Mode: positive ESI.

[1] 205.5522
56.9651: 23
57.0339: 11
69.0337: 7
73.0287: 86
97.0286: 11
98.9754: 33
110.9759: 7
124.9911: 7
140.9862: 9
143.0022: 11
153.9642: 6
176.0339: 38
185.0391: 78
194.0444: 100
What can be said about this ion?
No confident formula. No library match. Retention time: 1.4 min.

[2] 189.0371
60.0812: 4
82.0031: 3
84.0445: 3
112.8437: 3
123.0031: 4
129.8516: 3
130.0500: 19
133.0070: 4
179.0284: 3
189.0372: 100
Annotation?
By mass alone: 84.0445 C4H6NO+. Possible markers: 84.0445 (glutamate or glutamine fragment). No confident formula. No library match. Retention time: 1.4 min.

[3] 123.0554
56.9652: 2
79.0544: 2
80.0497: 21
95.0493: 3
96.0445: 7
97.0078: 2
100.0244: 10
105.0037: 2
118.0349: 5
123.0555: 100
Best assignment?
[M+H]+ of C6H6N2O, probably Nicotinamide, NC(=O)c1cccnc1. Class: Pyridines and derivatives. Retention time: 2.5 min.
Peaks:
- 80.0497 C5H6N+
- 96.0445 C5H6NO+
- 123.0555 C6H7N2O+ precursor
Ranked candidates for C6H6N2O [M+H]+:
- Nicotinamide, NC(=O)c1cccnc1, p=0.88
- Isonicotinamide, NC(=O)c1ccncc1, p=0.04
- something else, p=0.08

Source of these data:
Source: Camellia sinensis
Mass spectrometer: Thermo Q-Exactive Focus
Sample metadata: factory: Shaanxi Jingyang Bai Fu Brick Tea Co. Ltd; treatment: Fuzhuan brick tea; time: 3 years storage; material: dark tea leaves
Data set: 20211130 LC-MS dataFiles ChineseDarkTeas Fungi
Tags: Chinese dark teas, fungi
